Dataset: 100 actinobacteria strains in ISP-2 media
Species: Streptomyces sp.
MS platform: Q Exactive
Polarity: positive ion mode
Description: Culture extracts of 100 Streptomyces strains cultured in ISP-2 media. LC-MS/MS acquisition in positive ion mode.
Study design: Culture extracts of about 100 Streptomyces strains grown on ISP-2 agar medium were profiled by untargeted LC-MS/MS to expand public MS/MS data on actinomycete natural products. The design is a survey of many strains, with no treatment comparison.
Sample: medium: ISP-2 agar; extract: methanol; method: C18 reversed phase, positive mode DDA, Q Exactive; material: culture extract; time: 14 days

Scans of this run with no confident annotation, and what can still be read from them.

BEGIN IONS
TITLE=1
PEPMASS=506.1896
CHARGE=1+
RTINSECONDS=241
506.1892 100 precursor
359.1211 50 C16H20N2NaO6+
341.1106 47 C16H18N2NaO5+
313.1156 29 C15H18N2NaO4+
317.1106 26 C14H18N2NaO5+
188.0680 19 C9H11NNaO2+
254.0786 12
152.0318 12 C5H7NNaO3+
230.0787 10 C11H13NNaO3+
299.0999 7 C14H16N2NaO4+
354.1336 6 C20H20NO5+
372.1433 5
296.1281 5 C18H18NO3+
342.1142 4
297.1183 4
271.1053 4 C13H16N2NaO3+
212.0676 4
170.0424 3 C5H9NNaO4+
360.1232 3
210.0883 3
488.1793 3 C25H27N3NaO6+ (H2O lost)
318.1139 3
END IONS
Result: Ion C25H29N3NaO7+, likely [M+Na]+ of C25H29N3O7; structure open. This ion alone may not settle the call. Confidence 0.71.

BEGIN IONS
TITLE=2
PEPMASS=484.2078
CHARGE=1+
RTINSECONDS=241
166.0861 100 C9H12NO2+
120.0807 46 C8H10N+
295.1286 33 C14H19N2O5+
232.0966 13 C13H14NO3+
278.1020 11 C14H16NO5+
162.0913 11 C10H12NO+
186.0911 9 C12H12NO+
167.0894 5
249.1231 4 C13H17N2O3+
190.0860 3
296.1321 3
130.0497 3
END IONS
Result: Ion C25H30N3O7+, likely [M+H]+ of C25H29N3O7; structure open. Confidence 0.76.

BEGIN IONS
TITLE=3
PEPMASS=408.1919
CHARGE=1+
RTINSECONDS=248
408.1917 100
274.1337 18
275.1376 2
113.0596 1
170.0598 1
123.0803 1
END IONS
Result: Formula candidates: C23H26N3O4+, score 0.72. The first would be C23H25N3O4 as [M+H]+. Assuming C23H26N3O4+: fragments: 274.1337 C18H16N3+, 170.0598 C11H8NO+, 113.0596 C6H9O2+. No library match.
